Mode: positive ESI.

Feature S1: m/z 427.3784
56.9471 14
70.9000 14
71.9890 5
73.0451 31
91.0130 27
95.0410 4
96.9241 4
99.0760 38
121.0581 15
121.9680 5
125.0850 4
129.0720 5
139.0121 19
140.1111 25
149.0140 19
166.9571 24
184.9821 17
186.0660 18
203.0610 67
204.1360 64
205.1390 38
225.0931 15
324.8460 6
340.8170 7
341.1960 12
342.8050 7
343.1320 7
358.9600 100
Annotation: Composition C26H51O4+; not identified further. A better scan would help confirm this. Much of the strong signal is not assigned to this ion. Retention time: 59.2 min.

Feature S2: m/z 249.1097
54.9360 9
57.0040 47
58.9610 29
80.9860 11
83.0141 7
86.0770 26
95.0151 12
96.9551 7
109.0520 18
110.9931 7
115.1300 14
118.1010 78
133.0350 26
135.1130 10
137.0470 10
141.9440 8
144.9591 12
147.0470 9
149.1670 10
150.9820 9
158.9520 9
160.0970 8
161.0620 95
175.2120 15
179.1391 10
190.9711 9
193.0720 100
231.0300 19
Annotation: Composition C12H18NaO4+; not identified further. Another ion of the same compound would help confirm this. Much of the strong signal is not assigned to this ion. Retention time: 59.2 min.

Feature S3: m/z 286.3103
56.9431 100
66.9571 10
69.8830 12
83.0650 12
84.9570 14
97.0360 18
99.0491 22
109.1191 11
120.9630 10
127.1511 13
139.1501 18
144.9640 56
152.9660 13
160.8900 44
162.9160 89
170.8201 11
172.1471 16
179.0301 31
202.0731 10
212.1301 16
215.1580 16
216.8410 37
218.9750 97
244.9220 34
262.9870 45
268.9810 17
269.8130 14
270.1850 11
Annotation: Best ion formula, uncertain: C18H40NO+. Much of the strong signal is not assigned to this ion. Retention time: 59.2 min.

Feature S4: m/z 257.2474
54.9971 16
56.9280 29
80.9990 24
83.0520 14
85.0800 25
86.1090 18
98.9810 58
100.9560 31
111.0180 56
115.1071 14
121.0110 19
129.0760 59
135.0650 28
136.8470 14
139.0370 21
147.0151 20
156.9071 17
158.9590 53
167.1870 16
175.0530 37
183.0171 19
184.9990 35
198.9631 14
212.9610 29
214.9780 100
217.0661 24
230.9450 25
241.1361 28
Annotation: Best ion formula, uncertain: C16H33O2+. Much of the strong signal is not assigned to this ion. Retention time: 59.2 min.

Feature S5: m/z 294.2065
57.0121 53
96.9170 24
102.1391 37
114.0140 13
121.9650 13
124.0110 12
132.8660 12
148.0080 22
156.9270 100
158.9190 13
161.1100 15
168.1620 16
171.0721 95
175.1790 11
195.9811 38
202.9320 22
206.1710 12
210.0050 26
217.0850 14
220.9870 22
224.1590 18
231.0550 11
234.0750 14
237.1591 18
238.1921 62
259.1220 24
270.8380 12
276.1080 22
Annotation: Best ion formula, uncertain: C17H28NO3+. Much of the strong signal is not assigned to this ion. Retention time: 59.2 min.

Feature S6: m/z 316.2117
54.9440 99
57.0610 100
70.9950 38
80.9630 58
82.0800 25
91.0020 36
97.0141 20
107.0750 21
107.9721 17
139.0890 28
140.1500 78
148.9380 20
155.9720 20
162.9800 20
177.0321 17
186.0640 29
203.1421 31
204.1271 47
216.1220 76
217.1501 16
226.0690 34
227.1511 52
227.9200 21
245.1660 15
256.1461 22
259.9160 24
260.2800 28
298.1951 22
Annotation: Best ion formula, uncertain: C16H30NO5+. Much of the strong signal is not assigned to this ion. Retention time: 59.2 min.

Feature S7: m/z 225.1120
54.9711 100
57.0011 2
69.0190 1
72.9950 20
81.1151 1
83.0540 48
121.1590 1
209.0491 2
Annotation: Composition C12H17O4+; not identified further. A better scan would help confirm this. Much of the strong signal is not assigned to this ion. Retention time: 59.2 min.

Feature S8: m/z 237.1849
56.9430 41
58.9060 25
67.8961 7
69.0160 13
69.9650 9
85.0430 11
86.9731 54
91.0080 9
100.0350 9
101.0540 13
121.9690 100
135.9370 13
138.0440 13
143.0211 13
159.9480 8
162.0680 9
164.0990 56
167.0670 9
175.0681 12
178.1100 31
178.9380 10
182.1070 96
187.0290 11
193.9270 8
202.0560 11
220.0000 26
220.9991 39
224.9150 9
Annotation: Best ion formula, uncertain: C15H25O2+. Much of the strong signal is not assigned to this ion. Retention time: 59.2 min.

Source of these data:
Organism or sample type: Homo sapiens
Acquired on: Orbitrap Eclipse
Sample: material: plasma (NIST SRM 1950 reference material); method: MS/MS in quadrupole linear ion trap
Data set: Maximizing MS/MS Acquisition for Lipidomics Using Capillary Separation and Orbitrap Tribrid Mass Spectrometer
Tags: lipidomics, nanoLC, tribrid instrument
